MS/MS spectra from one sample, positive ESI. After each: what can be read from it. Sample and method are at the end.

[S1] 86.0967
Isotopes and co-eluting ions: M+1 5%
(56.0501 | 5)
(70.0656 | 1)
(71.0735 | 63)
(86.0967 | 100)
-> Ion formula probably C5H12N+. RT = 0.0 min Collision energy 35.
Candidates, with the chance of each: n,n,n-trimethylethenaminium, C=C[N+](C)(C)C as [M]+: 17% | diethyl(methanidylidene)azanium, [CH-]=[N+](CC)CC as [M+H]+: 7% | N-ethenyl-N-methylethanamine, C=CN(C)CC as [M+H]+: 3% | not listed: 73%
Peak assignments: 56.0501 C3H6N+ (loss of C2H6) | 86.0967 precursor

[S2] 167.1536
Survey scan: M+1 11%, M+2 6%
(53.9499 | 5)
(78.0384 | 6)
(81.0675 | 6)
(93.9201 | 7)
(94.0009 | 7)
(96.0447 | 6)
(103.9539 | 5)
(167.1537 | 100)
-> Composition C10H19N2+; not identified further. A better scan would help confirm this. RT = 0.1 min Collision energy 35.

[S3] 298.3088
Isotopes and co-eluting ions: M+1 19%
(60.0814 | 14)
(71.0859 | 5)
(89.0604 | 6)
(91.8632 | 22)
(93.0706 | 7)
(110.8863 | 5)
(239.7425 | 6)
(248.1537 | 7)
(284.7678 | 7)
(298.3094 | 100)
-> Ion formula probably C19H40NO+. A better scan would help confirm this. RT = 0.1 min Collision energy 35.

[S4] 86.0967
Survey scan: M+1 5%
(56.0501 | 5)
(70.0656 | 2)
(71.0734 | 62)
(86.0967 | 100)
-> Ion formula probably C5H12N+. RT = 0.2 min Collision energy 35.
Candidates, with the chance of each: n,n,n-trimethylethenaminium, C=C[N+](C)(C)C as [M]+: 17% | diethyl(methanidylidene)azanium, [CH-]=[N+](CC)CC as [M+H]+: 7% | N-ethenyl-N-methylethanamine, C=CN(C)CC as [M+H]+: 3% | not listed: 73%
Peak assignments: 56.0501 C3H6N+ (loss of C2H6) | 86.0967 precursor

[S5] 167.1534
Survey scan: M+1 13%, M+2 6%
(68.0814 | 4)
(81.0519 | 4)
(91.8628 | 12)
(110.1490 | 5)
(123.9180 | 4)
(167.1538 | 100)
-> Ion formula probably C10H19N2+. A better scan would help confirm this. RT = 0.3 min Collision energy 35.

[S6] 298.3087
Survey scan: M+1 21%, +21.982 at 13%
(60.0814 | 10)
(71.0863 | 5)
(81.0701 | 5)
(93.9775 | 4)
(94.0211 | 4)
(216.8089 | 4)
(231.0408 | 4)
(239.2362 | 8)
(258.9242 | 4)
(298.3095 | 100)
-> Composition C19H40NO+; not identified further. A better scan would help confirm this. RT = 0.3 min Collision energy 35.

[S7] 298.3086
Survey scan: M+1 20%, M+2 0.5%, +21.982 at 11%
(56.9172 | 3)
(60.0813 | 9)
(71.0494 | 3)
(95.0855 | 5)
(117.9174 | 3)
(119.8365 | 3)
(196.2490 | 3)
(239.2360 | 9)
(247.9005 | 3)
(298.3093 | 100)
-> Ion formula probably C19H40NO+. A better scan would help confirm this. RT = 0.5 min Collision energy 35.
Peak assignments: 60.0813 C3H10N+ | 71.0494 C4H7O+ | 95.0855 C7H11+ | 239.2360 C16H31O+ (loss of C3H9N) | 298.3093 precursor

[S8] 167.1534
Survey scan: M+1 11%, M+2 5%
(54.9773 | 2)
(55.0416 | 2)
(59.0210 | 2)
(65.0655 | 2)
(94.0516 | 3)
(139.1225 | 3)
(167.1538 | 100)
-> Composition C10H19N2+; not identified further. A better scan would help confirm this. RT = 0.5 min Collision energy 35.

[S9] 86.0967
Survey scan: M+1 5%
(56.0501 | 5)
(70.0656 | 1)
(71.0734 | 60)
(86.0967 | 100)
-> Ion formula probably C5H12N+. RT = 0.6 min Collision energy 35.
Candidates, with the chance of each: n,n,n-trimethylethenaminium, C=C[N+](C)(C)C as [M]+: 17% | diethyl(methanidylidene)azanium, [CH-]=[N+](CC)CC as [M+H]+: 7% | N-ethenyl-N-methylethanamine, C=CN(C)CC as [M+H]+: 3% | not listed: 73%
Peak assignments: 56.0501 C3H6N+ (loss of C2H6) | 86.0967 precursor

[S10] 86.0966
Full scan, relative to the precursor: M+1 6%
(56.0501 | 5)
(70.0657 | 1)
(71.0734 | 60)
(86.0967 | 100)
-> Ion formula probably C5H12N+. RT = 0.8 min Collision energy 35.
Candidates, with the chance of each: n,n,n-trimethylethenaminium, C=C[N+](C)(C)C as [M]+: 17% | diethyl(methanidylidene)azanium, [CH-]=[N+](CC)CC as [M+H]+: 7% | N-ethenyl-N-methylethanamine, C=CN(C)CC as [M+H]+: 3% | not listed: 73%
Peak assignments: 56.0501 C3H6N+ (loss of C2H6) | 86.0967 precursor

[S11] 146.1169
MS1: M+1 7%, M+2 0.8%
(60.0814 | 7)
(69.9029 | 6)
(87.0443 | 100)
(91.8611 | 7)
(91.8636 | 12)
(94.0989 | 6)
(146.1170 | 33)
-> [M]+ of C7H16NO2; best candidate, uncertain: Acetylcholine, CC(=O)OCC[N+](C)(C)C. RT = 0.9 min Collision energy 35.
Candidates for C7H16NO2 [M]+, with the chance of each: Acetylcholine, CC(=O)OCC[N+](C)(C)C: 66% | not listed: 34%
Peak assignments: 60.0814 C3H10N+ (loss of C4H6O2) | 87.0443 C4H7O2+ (loss of C3H9N) | 146.1170 precursor

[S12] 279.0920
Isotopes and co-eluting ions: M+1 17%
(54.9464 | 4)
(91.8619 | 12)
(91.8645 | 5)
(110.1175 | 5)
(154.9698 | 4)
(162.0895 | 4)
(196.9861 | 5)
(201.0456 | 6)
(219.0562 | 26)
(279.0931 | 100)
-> Losses from the precursor: C6H6 to 201.0456. RT = 0.9 min Collision energy 35.

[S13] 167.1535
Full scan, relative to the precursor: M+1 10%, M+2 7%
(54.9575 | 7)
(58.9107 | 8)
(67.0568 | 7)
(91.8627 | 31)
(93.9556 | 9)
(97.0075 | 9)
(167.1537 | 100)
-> Ion formula probably C10H19N2+. A better scan would help confirm this. RT = 0.9 min Collision energy 35.

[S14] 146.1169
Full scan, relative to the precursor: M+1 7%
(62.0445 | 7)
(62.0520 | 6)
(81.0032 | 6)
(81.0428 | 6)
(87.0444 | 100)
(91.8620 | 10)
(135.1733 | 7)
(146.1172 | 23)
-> Composition C7H16NO2+; not identified further. A better scan would help confirm this. RT = 1.2 min Collision energy 35.
Peak assignments: 87.0444 C4H7O2+ (loss of C3H9N) | 146.1172 precursor

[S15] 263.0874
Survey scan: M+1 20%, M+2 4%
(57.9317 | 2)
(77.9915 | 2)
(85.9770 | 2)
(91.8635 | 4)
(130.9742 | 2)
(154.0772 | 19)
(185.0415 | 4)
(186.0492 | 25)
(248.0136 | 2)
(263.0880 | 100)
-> [M]+ of C18H15S; a weak lead is triphenylsulfonium, c1ccc([S+](c2ccccc2)c2ccccc2)cc1 or something close to it. RT = 1.2 min Collision energy 35.
Candidates for C18H15S [M]+, with the chance of each: triphenylsulfonium, c1ccc([S+](c2ccccc2)c2ccccc2)cc1: 48% | not listed: 52%
Peak assignments: 154.0772 C12H10+• | 185.0415 C12H9S+ (loss of C6H6) | 186.0492 C12H10S+• | 263.0880 precursor

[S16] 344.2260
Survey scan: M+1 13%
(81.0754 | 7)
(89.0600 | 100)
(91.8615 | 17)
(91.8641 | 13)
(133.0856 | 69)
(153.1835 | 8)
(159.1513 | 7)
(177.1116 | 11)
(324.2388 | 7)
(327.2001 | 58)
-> Losses from the precursor: NH3 to 327.2001. RT = 1.2 min Collision energy 35.

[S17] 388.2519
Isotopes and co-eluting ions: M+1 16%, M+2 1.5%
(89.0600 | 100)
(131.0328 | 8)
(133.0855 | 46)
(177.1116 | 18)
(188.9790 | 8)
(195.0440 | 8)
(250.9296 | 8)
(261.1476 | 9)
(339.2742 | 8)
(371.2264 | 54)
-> Losses from the precursor: NH3 to 371.2264. RT = 1.2 min Collision energy 35.

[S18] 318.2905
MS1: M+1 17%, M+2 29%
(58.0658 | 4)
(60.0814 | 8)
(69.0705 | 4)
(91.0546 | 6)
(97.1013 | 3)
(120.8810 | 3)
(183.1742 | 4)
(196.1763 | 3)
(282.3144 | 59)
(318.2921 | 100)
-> Losses from the precursor: HCl to 282.3144. RT = 1.2 min Collision energy 35.

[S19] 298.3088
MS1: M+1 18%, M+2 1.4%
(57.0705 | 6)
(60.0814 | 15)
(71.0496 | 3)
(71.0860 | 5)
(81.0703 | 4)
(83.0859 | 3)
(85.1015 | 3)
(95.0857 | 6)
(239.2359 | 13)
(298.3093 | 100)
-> C19H40NO+; most likely C19H40NO as [M]+. No structure assigned. RT = 1.3 min Collision energy 35.
Candidates for C19H40NO [M]+, with the chance of each: CCCCCCCCCCCCC(=O)CCC[N+](C)(C)C (in silico): 15% | trimethyl(5-oxohexadecyl)azanium, CCCCCCCCCCCC(=O)CCCC[N+](C)(C)C: 5% | not listed: 80%
Peak assignments: 57.0705 C4H9+ | 60.0814 C3H10N+ | 71.0496 C4H7O+ | 71.0860 C5H11+ | 81.0703 C6H9+ | 83.0859 C6H11+ | 85.1015 C6H13+ | 95.0857 C7H11+ | 239.2359 C16H31O+ (loss of C3H9N) | 298.3093 precursor

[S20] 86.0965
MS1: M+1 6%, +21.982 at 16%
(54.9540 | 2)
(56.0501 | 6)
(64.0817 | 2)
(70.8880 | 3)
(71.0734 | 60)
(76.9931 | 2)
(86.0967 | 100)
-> Ion formula probably C5H12N+. RT = 1.3 min Collision energy 35.
Candidates, with the chance of each: n,n,n-trimethylethenaminium, C=C[N+](C)(C)C as [M]+: 17% | diethyl(methanidylidene)azanium, [CH-]=[N+](CC)CC as [M+H]+: 7% | N-ethenyl-N-methylethanamine, C=CN(C)CC as [M+H]+: 3% | not listed: 73%
Peak assignments: 56.0501 C3H6N+ (loss of C2H6) | 86.0967 precursor

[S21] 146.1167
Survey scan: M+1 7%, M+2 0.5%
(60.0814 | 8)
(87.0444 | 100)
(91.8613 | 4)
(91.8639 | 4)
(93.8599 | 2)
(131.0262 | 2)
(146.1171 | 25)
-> [M]+ of C7H16NO2; best candidate, uncertain: Acetylcholine, CC(=O)OCC[N+](C)(C)C. RT = 1.3 min Collision energy 35.
Candidates for C7H16NO2 [M]+, with the chance of each: Acetylcholine, CC(=O)OCC[N+](C)(C)C: 67% | not listed: 33%
Peak assignments: 60.0814 C3H10N+ (loss of C4H6O2) | 87.0444 C4H7O2+ (loss of C3H9N) | 146.1171 precursor

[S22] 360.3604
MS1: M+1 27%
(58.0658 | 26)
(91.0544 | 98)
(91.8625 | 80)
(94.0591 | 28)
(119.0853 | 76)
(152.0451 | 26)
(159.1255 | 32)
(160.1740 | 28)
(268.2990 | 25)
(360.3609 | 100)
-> Ion formula probably C25H46N+. Class: Benzene and substituted derivatives. RT = 1.4 min Collision energy 35.
Candidates for C25H46N [M]+, with the chance of each: Cetalkonium, CCCCCCCCCCCCCCCC[N+](C)(C)Cc1ccccc1: 29% | not listed: 71%
Peak assignments: 58.0658 C3H8N+ | 91.0544 C7H7+ | 119.0853 C9H11+ | 268.2990 C18H38N+ (loss of C7H8) | 360.3609 precursor

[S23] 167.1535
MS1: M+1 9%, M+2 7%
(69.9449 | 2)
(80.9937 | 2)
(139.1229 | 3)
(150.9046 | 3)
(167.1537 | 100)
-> Ion formula probably C10H19N2+. RT = 1.4 min Collision energy 35.

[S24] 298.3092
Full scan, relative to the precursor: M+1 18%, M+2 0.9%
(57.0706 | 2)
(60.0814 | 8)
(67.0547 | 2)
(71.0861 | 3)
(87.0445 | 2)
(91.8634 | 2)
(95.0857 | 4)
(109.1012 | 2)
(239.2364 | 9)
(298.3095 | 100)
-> C19H40NO+; most likely C19H40NO as [M]+. No structure assigned. RT = 1.4 min Collision energy 35.
Candidates for C19H40NO [M]+, with the chance of each: CCCCCCCCCCCCC(=O)CCC[N+](C)(C)C (in silico): 15% | trimethyl(5-oxohexadecyl)azanium, CCCCCCCCCCCC(=O)CCCC[N+](C)(C)C: 5% | not listed: 80%
Peak assignments: 57.0706 C4H9+ | 60.0814 C3H10N+ | 67.0547 C5H7+ | 71.0861 C5H11+ | 95.0857 C7H11+ | 109.1012 C8H13+ | 239.2364 C16H31O+ (loss of C3H9N) | 298.3095 precursor

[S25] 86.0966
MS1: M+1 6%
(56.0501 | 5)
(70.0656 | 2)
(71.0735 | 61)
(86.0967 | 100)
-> Ion formula probably C5H12N+. RT = 1.5 min Collision energy 35.
Candidates, with the chance of each: n,n,n-trimethylethenaminium, C=C[N+](C)(C)C as [M]+: 17% | diethyl(methanidylidene)azanium, [CH-]=[N+](CC)CC as [M+H]+: 7% | N-ethenyl-N-methylethanamine, C=CN(C)CC as [M+H]+: 3% | not listed: 73%
Peak assignments: 56.0501 C3H6N+ (loss of C2H6) | 86.0967 precursor

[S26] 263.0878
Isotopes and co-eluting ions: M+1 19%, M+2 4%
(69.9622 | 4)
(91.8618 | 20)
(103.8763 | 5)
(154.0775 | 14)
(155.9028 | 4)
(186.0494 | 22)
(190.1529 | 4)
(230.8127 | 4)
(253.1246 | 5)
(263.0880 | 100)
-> Ion formula probably C18H15S+. A better scan would help confirm this. RT = 1.6 min Collision energy 35.

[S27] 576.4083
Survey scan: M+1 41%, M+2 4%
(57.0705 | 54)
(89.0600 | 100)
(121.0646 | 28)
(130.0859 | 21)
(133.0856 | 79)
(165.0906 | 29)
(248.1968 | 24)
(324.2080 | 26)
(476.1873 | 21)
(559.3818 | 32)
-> Ion formula probably C30H58NO9+. A better scan would help confirm this. RT = 1.6 min Collision energy 35.
Peak assignments: 57.0705 C4H9+ | 89.0600 C4H9O2+ | 121.0646 C8H9O+ | 133.0856 C6H13O3+ | 165.0906 C10H13O2+

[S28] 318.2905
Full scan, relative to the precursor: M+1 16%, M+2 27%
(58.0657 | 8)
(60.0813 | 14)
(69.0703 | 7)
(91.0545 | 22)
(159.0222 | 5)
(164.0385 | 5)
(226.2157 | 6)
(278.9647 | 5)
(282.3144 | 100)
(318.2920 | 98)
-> Losses from the precursor: HCl to 282.3144. RT = 1.7 min Collision energy 35.

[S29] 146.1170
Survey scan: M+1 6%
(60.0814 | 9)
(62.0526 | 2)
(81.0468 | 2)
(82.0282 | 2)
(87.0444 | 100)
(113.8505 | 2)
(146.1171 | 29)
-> [M]+ of C7H16NO2; best candidate, uncertain: Acetylcholine, CC(=O)OCC[N+](C)(C)C. RT = 1.7 min Collision energy 35.
Candidates for C7H16NO2 [M]+, with the chance of each: Acetylcholine, CC(=O)OCC[N+](C)(C)C: 67% | not listed: 33%
Peak assignments: 60.0814 C3H10N+ (loss of C4H6O2) | 87.0444 C4H7O2+ (loss of C3H9N) | 146.1171 precursor

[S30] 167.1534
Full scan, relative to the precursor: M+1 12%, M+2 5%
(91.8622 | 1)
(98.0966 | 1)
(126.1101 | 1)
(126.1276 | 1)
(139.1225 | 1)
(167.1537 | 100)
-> Ion formula probably C10H19N2+. RT = 1.8 min Collision energy 35.
Peak assignments: 98.0966 C6H12N+ (loss of C4H7N) | 126.1276 C8H16N+ (loss of C2H3N) | 139.1225 C8H15N2+ (loss of C2H4) | 167.1537 precursor

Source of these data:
Instrument: Thermo Q Exactive Orbitrap
Run type: blank
Method: HILIC, positive ion mode
Data set: Metabolomic analysis of Axon Regeneration in Xenopus laevis Tectum
